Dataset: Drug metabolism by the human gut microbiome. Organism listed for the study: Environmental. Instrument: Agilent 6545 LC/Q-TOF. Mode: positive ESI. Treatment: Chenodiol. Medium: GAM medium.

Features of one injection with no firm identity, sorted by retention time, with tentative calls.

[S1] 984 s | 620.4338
- 233.1895/100 (C16H25O+)
- 133.0847/94 (C6H13O3+)
- 121.0638/73 (C8H9O+)
- 277.2152/55 (C18H29O2+)
- 147.0803/52 (C10H11O+)
- 165.0901/29 (C10H13O2+)
- 149.0945/13 (C10H13O+)
- 177.1098/11
- 231.1727/10 (C16H23O+)
- 131.0691/9 (C6H11O3+)
- 163.1109/7 (C11H15O+)
- 159.1155/7 (C12H15+)
- 175.1118/6 (C12H15O+)
- 247.1987/6
- 119.0468/5
- 179.1254/5
- 135.0963/5
- 134.0921/5
- 163.0754/4 (C10H11O2+)
- 149.1319/4 (C11H17+)
- 135.0791/4
- 123.0768/4
Which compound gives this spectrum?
Tentatively CCCCCCCCc1ccc(OCCOCCOCCOCCOCCOCCOCCOCCOCCO)cc1 or a related isomer (C32H58O10, [M+NH4]+). Class: Benzene and substituted derivatives. Estimated probability 0.52.
Structure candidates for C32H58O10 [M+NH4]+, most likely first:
  Igepal CA, CC(C)(C)CC(C)(C)c1ccc(OCCOCCOCCOCCOCCOCCOCCOCCOCCO)cc1 (0.30)
  CCCCCCCCc1ccc(OCCOCCOCCOCCOCCOCCOCCOCCOCCO)cc1 (0.14)
  not listed (0.56)

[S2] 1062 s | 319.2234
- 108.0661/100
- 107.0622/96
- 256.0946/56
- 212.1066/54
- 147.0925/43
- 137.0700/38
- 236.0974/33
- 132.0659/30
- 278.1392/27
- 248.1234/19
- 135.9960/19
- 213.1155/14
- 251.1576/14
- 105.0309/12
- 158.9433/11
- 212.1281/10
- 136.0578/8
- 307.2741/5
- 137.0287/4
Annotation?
Ion formula probably C18H32NaO3+. This ion alone may not settle the call. Some main peaks are unassigned, so the spectrum may be mixed.

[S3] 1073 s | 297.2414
- 107.0846/100 (C8H11+)
- 109.1022/76 (C8H13+)
- 121.1001/26 (C9H13+)
- 119.0847/19 (C9H11+)
- 105.0704/15 (C8H9+)
- 111.0801/13 (C7H11O+)
- 163.1111/13 (C11H15O+)
- 163.1475/12 (C12H19+)
- 183.1352/10
- 182.1085/10
- 196.0738/10
- 147.1116/9
- 117.0659/9
- 121.0663/8
- 113.0610/8
- 123.0768/8
- 127.0750/7 (C7H11O2+)
- 281.1643/7
- 228.1866/7
- 169.0777/7
- 135.1193/6
- 131.0835/6
What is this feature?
Ion C18H33O3+, likely [M+H]+ of C18H32O3; structure open. Estimated probability 0.75.

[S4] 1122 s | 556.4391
- 133.0841/100 (C6H13O3+)
- 129.0542/33 (C6H9O3+)
- 117.0892/27 (C6H13O2+)
- 173.0530/24
- 169.1909/23
- 239.1476/22 (C10H23O6+)
- 435.2138/20
- 177.1110/15 (C8H17O4+)
- 158.9170/15
- 364.3025/13 (C19H42NO5+)
- 457.1054/11
- 209.1091/10
- 223.0731/9
- 327.0544/9
- 101.0323/8
- 180.0712/7
- 185.0721/6
- 184.0688/6
- 219.0492/5
- 475.7417/5
- 260.2188/5 (C14H30NO3+)
- 328.6926/3
Annotation?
Ion C28H62NO9+, likely [M+NH4]+ of C28H58O9; structure open. Estimated probability 0.88.
Structure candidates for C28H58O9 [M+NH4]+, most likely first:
  Octaethylene glycol monododecyl ether, CCCCCCCCCCCCOCCOCCOCCOCCOCCOCCOCCOCCO (0.46)
  CCCCCCCCCCCCC(O)COCCOCCOCCOCCOCCOCCOCCO (0.03)
  not listed (0.51)

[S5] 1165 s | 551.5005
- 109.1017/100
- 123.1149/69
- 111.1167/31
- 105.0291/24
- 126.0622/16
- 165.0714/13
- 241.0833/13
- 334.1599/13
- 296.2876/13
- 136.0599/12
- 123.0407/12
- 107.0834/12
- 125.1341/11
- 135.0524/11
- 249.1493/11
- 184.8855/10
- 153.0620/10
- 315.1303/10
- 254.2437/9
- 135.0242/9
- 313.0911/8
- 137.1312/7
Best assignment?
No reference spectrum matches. Formula: undetermined. Fragments with one fitting formula: 111.1167 C8H15+, 109.1017 C8H13+.

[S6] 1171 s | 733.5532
- 592.5344/100
- 109.0998/27 (C8H13+)
- 123.1161/21 (C9H15+)
- 121.0983/14
- 240.2391/12
- 111.1143/8
- 135.1173/7 (C10H15+)
- 279.2651/7 (C19H35O+)
- 239.2383/6
- 197.0925/6
- 198.0627/6
- 112.1171/5
- 591.5362/5
- 282.0714/5 (C9H17NO7P+)
- 268.2729/5
- 165.1608/5
- 136.1217/5
- 455.3648/4 (C27H52O3P+)
- 282.2676/4
- 169.0715/4
- 113.1321/4
- 285.1319/4
What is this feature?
Ion formula probably C39H78N2O8P+. Class: Glycerophospholipids. Estimated probability 0.74.
Structure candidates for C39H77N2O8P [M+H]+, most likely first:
  CCCCCCCCC=CCCCCCCCC(=O)OCC(COP(=O)(O)OCCN)OC(=O)CCCCC(N)CCCCCCCCCC (0.15)
  not listed (0.85)

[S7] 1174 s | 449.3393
- 187.0741/100 (C12H11O2+)
- 211.0733/56 (C14H11O2+)
- 224.0826/45
- 171.0794/37 (C12H11O+)
- 197.0950/32 (C14H13O+)
- 210.0666/30
- 235.1103/29 (C17H15O+)
- 179.0832/28
- 225.0895/27 (C15H13O2+)
- 133.0265/24 (C8H5O2+)
- 161.0593/24 (C10H9O2+)
- 211.1113/22 (C15H15O+)
- 105.0332/21 (C7H5O+)
- 143.0852/21 (C11H11+)
- 209.0953/21 (C15H13O+)
- 221.0931/20
- 213.0899/20 (C14H13O2+)
- 238.0967/19
- 107.0846/19 (C8H11+)
- 199.0757/18 (C13H11O2+)
- 109.1004/18 (C8H13+)
- 198.0667/15
Identity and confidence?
Ion C31H45O2+, likely [M+H]+ of C31H44O2; structure open. Class: Prenol lipids. Estimated probability 0.77.
Structure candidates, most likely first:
  CC(=CCC1=C(C)C(=O)c2ccccc2C1=O)CCC=C(C)CCCC(C)CCCC(C)C as [M+H]+ (0.27)
  Phytonadione epoxide, (E,2S,3R)-, CC(=CCC12OC1(C)C(=O)c1ccccc1C2=O)CCCC(C)CCCC(C)CCCC(C)C as [M+H-H2O]+ (0.09)
  not listed (0.64)

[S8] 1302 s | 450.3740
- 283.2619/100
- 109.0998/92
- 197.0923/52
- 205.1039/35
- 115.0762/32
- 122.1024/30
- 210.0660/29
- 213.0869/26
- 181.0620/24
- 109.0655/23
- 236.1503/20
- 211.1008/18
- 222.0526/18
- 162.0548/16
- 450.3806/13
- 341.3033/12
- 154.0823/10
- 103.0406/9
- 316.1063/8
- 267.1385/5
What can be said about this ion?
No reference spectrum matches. Formula: undetermined. Fragments with one fitting formula: 115.0762 C6H11O2+, 109.0655 C7H9O+.

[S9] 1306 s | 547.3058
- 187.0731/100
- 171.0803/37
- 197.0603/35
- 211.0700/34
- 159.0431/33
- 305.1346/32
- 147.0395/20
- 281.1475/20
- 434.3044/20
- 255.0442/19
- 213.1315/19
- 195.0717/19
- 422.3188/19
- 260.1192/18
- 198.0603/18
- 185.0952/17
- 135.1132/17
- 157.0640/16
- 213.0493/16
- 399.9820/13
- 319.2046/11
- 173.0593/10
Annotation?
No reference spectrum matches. Formula: undetermined.

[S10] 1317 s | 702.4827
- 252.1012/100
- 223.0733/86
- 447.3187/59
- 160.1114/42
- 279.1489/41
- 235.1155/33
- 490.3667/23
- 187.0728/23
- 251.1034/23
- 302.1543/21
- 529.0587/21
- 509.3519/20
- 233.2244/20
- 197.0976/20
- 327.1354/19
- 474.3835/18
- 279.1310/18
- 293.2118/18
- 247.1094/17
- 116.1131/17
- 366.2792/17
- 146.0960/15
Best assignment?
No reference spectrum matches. Formula: undetermined. Fragments with one fitting formula: 160.1114 C11H14N+, 146.0960 C10H12N+.

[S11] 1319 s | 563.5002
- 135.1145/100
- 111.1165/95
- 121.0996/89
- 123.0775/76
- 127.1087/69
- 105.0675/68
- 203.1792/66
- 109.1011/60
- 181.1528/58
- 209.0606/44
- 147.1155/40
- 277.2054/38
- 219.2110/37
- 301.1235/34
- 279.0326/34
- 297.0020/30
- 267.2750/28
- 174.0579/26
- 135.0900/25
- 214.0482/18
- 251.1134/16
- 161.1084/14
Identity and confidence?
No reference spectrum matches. Formula: undetermined. Fragments with one fitting formula: 111.1165 C8H15+, 109.1011 C8H13+.

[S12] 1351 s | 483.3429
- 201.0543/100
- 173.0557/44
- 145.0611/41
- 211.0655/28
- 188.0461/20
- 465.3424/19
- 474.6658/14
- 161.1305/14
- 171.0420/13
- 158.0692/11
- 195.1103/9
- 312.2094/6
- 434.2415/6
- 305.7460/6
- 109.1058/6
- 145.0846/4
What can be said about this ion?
Ion formula probably C31H47O4+. This scan alone may not settle the call. Some main peaks are unassigned, so the spectrum may be mixed.

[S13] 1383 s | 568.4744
- 133.0857/100
- 177.1152/33
- 111.1139/32
- 156.0989/20
- 288.1003/18
- 165.0578/16
- 223.0679/12
- 146.9129/11
- 534.9783/10
- 135.1024/9 (C6H15O3+)
- 425.6864/8
- 315.1113/8
- 116.8403/7
- 117.0996/5
- 109.1069/5
- 133.1148/4
- 140.8893/3
- 533.2097/3
- 488.3429/3
What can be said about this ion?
Ion formula probably C30H66NO8+. This scan alone may not settle the call. Estimated probability 0.73.

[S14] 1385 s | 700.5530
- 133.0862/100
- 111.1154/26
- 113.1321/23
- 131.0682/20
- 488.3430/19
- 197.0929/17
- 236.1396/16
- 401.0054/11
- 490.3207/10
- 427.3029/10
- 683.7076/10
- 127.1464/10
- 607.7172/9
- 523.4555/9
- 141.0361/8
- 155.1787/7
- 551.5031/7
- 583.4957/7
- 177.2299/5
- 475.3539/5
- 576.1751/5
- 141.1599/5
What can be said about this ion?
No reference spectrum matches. Formula: undetermined. Fragments with one fitting formula: 155.1787 C11H23+, 127.1464 C9H19+, 113.1321 C8H17+, 111.1154 C8H15+.

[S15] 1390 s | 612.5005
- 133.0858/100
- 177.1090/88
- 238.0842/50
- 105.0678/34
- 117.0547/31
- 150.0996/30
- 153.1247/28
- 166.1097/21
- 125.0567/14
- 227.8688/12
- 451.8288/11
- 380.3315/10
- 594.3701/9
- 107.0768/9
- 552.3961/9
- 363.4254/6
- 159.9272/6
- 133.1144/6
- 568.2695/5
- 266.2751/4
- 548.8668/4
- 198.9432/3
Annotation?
Ion formula probably C32H70NO9+. This scan alone may not settle the call. Some main peaks are unassigned, so the spectrum may be mixed.
